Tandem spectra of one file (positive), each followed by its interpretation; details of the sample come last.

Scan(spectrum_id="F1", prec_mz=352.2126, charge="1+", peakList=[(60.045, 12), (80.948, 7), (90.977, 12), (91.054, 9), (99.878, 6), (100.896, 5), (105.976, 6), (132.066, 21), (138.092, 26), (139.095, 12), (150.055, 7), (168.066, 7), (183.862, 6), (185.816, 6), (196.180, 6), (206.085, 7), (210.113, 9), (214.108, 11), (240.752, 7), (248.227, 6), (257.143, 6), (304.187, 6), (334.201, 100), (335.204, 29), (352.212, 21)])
Neutral losses: H2O to 334.201. Candidate ion formulas, none certain: C19H30NO5+ (54% of fragment height). The first would be C19H29NO5 as [M+H]+. Assuming C19H30NO5+: peaks explained: 334.201 C19H28NO4+, 214.108 C10H16NO4+, 210.113 C11H16NO3+, 168.066 C8H10NO3+, 150.055 C8H8NO2+, 138.092 C8H12NO+, 132.066 C5H10NO3+, 91.054 C7H7+, 60.045 C2H6NO+. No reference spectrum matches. RT 2.6 min.

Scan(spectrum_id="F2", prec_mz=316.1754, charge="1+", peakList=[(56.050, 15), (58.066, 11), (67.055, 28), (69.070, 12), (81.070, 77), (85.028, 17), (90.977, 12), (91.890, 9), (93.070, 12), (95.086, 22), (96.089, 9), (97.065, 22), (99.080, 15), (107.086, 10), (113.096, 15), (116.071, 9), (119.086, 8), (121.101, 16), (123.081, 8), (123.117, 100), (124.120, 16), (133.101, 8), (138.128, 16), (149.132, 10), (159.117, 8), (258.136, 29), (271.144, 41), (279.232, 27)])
Best ion formula, uncertain: C15H26NO6+. RT 4.0 min.
Peaks:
- 56.050 = C3H6N+
- 58.066 = C3H8N+
- 67.055 = C5H7+
- 69.070 = C5H9+
- 81.070 = C6H9+
- 85.028 = C4H5O2+
- 93.070 = C7H9+
- 95.086 = C7H11+
- 97.065 = C6H9O+
- 99.080 = C6H11O+
- 107.086 = C8H11+
- 113.096 = C7H13O+
- 116.071 = C5H10NO2+
- 119.086 = C9H11+
- 121.101 = C9H13+
- 123.081 = C8H11O+
- 123.117 = C9H15+
- 133.101 = C10H13+
- 138.128 = C9H16N+
- 149.132 = C11H17+
- 159.117 = C12H15+

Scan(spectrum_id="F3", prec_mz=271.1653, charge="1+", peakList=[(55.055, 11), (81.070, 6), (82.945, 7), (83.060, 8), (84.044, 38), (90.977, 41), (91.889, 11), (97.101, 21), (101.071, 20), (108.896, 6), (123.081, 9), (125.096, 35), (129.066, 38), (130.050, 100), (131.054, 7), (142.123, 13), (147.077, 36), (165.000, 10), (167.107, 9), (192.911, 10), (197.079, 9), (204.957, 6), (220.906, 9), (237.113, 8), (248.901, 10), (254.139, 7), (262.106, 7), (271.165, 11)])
Probably FA 8:1 amide of glutamine, C13H22N2O4, as [M+H]+. RT 3.0 min.
Peaks:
- 55.055 = C4H7+
- 81.070 = C6H9+
- 83.060 = C4H7N2+
- 84.044 = C4H6NO+
- 97.101 = C7H13+
- 101.071 = C4H9N2O+
- 123.081 = C8H11O+
- 125.096 = C8H13O+
- 129.066 = C5H9N2O2+
- 130.050 = C5H8NO3+
- 142.123 = C8H16NO+
- 147.077 = C5H11N2O3+
- 167.107 = C10H15O2+
- 254.139 = C13H20NO4+ (loss of NH3)
- 271.165 = C13H23N2O4+ precursor

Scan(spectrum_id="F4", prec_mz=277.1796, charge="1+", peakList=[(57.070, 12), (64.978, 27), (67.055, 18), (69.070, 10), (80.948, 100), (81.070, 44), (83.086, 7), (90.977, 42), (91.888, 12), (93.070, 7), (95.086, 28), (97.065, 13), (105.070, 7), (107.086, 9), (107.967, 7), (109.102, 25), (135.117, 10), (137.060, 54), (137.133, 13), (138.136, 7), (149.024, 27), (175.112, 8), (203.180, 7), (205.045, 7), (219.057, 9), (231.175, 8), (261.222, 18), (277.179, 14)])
C17H25O3+; most likely C17H24O3 as [M+H]+. No structure assigned. RT 5.3 min.
Peaks:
- 57.070 = C4H9+
- 67.055 = C5H7+
- 69.070 = C5H9+
- 81.070 = C6H9+
- 83.086 = C6H11+
- 93.070 = C7H9+
- 95.086 = C7H11+
- 97.065 = C6H9O+
- 105.070 = C8H9+
- 107.086 = C8H11+
- 109.102 = C8H13+
- 135.117 = C10H15+
- 137.060 = C8H9O2+
- 137.133 = C10H17+
- 149.024 = C8H5O3+
- 175.112 = C12H15O+
- 203.180 = C15H23+ (loss of C2H2O3)
- 231.175 = C16H23O+ (loss of CH2O2)
- 277.179 = C17H25O3+ precursor

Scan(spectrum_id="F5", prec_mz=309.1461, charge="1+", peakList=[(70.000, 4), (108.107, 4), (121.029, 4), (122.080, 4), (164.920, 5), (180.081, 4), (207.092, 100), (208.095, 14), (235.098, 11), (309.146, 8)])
Best ion formula, uncertain: C15H26KO4+. Another ion of the same compound would help confirm this. Some main peaks are unassigned, so the spectrum may be mixed. RT 2.5 min.

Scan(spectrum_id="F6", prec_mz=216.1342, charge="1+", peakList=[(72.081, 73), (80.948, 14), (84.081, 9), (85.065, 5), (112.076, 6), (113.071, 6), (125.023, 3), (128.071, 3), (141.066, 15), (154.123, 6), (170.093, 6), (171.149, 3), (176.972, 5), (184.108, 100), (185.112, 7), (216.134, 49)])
C9H18N3O3+; most likely C9H17N3O3 as [M+H]+. No structure assigned. RT 0.4 min.
Peaks:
- 72.081 = C4H10N+
- 84.081 = C5H10N+
- 85.065 = C5H9O+
- 112.076 = C6H10NO+
- 113.071 = C5H9N2O+
- 141.066 = C6H9N2O2+ (loss of C3H9NO)
- 170.093 = C7H12N3O2+ (loss of C2H6O)
- 184.108 = C8H14N3O2+ (loss of CH4O)
- 216.134 = C9H18N3O3+ precursor

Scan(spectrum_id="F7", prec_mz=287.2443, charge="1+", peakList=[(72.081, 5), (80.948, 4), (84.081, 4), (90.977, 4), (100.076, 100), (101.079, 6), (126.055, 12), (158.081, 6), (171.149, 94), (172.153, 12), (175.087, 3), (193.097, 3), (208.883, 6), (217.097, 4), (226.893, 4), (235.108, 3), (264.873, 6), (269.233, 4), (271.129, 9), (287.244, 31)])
[M+H]+ of C14H30N4O2, probably N1,N12-Diacetylspermine, CC(=O)NCCCNCCCCNCCCNC(C)=O. Class: Carboximidic acids and derivatives. RT 0.3 min.
Chance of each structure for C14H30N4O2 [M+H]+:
- N1,N12-Diacetylspermine, CC(=O)NCCCNCCCCNCCCNC(C)=O, p=70%
- other, p=30%
Peaks:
- 72.081 = C4H10N+
- 100.076 = C5H10NO+ (*CCCNC(C)=O)
- 126.055 = C6H8NO2+
- 171.149 = C9H19N2O+ (*CCCCNCCCNC(C)=O)
- 269.233 = C14H29N4O+ (loss of H2O)
- 287.244 = C14H31N4O2+ precursor

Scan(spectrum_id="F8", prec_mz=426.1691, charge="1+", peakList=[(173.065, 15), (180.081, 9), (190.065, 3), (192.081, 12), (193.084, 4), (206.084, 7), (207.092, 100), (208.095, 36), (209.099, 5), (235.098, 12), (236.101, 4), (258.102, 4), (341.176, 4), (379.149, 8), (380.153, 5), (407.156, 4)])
No confident formula. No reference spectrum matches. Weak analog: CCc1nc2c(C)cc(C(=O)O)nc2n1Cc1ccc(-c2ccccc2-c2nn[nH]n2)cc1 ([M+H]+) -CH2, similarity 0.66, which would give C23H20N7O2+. RT 3.9 min.

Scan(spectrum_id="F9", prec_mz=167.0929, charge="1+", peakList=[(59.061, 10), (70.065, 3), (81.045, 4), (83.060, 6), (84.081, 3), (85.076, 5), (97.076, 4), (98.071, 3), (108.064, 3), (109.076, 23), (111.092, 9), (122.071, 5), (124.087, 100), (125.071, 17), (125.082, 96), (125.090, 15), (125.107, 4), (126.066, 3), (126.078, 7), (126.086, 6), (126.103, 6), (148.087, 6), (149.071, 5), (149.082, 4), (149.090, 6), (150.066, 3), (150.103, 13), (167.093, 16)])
C7H11N4O+; most likely C7H10N4O as [M+H]+. No structure assigned. RT 8.2 min.
Chance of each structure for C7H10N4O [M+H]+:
- N-(2-amino-6-methylpyrimidin-4-yl)acetamide, CC(=O)Nc1cc(C)nc(N)n1, p=6%
- CC(=O)Nc1nnc(C)c(C)n1 (in silico), p=5%
- other, p=89%
Peaks:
- 59.061 = C2H7N2+
- 83.060 = C4H7N2+ (loss of C3H4N2O)
- 85.076 = C4H9N2+ (loss of C3H2N2O)
- 109.076 = C6H9N2+ (loss of CH2N2O)
- 111.092 = C6H11N2+ (loss of CN2O)
- 122.071 = C6H8N3+ (loss of CH3NO)
- 124.087 = C6H10N3+ (loss of HNCO)
- 125.071 = C6H9N2O+ (loss of CH2N2)
- 125.082 = C5H9N4+ (loss of C2H2O)
- 149.082 = C7H9N4+ (loss of H2O)
- 167.093 = C7H11N4O+ precursor

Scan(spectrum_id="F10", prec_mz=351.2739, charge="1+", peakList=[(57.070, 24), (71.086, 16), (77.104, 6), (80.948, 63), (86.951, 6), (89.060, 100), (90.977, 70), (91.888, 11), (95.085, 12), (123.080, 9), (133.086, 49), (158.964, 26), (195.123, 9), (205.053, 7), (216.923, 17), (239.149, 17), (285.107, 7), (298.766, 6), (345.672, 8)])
Tentatively 3,6,9,12,15-Pentaoxatricosan-1-ol, CCCCCCCCOCCOCCOCCOCCOCCO (C18H38O6, [M+H]+). RT 4.7 min.
Chance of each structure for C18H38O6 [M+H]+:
- 3,6,9,12,15-Pentaoxatricosan-1-ol, CCCCCCCCOCCOCCOCCOCCOCCO, p=59%
- other, p=41%
Peaks:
- 57.070 = C4H9+
- 71.086 = C5H11+
- 89.060 = C4H9O2+
- 95.085 = C7H11+
- 123.080 = C8H11O+
- 133.086 = C6H13O3+
- 195.123 = C8H19O5+
- 239.149 = C10H23O6+

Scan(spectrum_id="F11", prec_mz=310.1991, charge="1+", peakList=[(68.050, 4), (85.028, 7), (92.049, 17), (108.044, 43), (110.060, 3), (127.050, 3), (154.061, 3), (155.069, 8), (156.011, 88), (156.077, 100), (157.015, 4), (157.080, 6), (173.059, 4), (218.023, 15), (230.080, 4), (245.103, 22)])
Low-mass fragments fit 108.044 C6H6NO+, 92.049 C6H6N+, 85.028 C4H5O2+. No confident formula. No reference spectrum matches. RT 3.3 min.

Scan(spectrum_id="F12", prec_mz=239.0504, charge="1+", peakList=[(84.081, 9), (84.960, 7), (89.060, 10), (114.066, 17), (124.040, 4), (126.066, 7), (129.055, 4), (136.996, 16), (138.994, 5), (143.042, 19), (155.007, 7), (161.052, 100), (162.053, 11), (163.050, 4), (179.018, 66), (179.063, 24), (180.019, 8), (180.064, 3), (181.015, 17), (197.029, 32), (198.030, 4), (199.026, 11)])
No confident formula. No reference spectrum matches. RT 0.3 min.

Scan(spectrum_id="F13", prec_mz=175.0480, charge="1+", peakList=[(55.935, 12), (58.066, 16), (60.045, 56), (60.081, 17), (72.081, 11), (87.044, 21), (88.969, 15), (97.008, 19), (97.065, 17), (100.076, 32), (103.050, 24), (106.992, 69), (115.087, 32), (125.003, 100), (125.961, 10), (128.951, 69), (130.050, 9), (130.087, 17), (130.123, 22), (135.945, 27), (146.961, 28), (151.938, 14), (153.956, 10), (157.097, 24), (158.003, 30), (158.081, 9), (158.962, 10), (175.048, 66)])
Ion formula C7H8N2NaO2+; adduct and structure open. Another ion of the same compound would help confirm this. Some main peaks are unassigned, so the spectrum may be mixed. RT 0.4 min.

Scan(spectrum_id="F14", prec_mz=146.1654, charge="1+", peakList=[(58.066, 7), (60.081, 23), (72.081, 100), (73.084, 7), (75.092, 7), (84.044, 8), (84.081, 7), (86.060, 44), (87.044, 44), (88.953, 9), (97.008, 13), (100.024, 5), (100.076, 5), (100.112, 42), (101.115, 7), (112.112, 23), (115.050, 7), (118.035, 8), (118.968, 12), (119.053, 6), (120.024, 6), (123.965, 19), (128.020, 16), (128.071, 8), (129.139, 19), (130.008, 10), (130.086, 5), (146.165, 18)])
Tentatively spermidine, NCCCCNCCCN (C7H19N3, [M+H]+). Class: Organonitrogen compounds. RT 0.5 min.
Chance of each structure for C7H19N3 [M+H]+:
- spermidine, NCCCCNCCCN, p=62%
- other, p=38%
Peaks:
- 58.066 = C3H8N+ (loss of C4H12N2)
- 60.081 = C3H10N+ (loss of C4H10N2)
- 72.081 = C4H10N+ (loss of C3H10N2)
- 75.092 = C3H11N2+ (loss of C4H9N)
- 100.112 = C6H14N+ (loss of CH6N2)
- 129.139 = C7H17N2+ (loss of NH3)
- 146.165 = C7H20N3+ precursor

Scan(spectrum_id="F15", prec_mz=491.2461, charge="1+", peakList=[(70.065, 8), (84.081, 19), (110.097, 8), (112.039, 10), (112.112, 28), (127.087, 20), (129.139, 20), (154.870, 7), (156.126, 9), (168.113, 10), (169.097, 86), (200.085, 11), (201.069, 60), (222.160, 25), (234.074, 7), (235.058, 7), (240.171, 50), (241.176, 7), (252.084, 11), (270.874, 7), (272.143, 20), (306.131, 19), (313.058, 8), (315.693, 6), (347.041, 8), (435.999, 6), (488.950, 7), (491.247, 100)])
Low-mass fragments fit 169.097 C8H13N2O2+, 168.113 C8H14N3O+, 129.139 C7H17N2+, 127.087 C6H11N2O+, 112.112 C7H14N+, 112.039 C5H6NO2+, 110.097 C7H12N+, 84.081 C5H10N+, 70.065 C4H8N+. Commonly read as 84.081 (lysine or pipecolate immonium), though other structures fit. No confident formula. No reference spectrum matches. RT 0.3 min.

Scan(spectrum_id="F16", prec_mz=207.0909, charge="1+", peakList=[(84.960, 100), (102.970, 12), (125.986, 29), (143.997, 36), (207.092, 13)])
Best ion formula, uncertain: C14H11N2+. May be an in-source fragment. Some main peaks are unassigned, so the spectrum may be mixed. RT 4.0 min.

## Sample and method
Sample origin: Homo sapiens
Instrument: Q Exactive
Study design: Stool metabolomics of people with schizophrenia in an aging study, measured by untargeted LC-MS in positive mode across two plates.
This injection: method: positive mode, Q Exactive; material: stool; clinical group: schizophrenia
Project: Schizophrenia and aging study
Tags: Metabolomics, Stool, LC/MS
Repository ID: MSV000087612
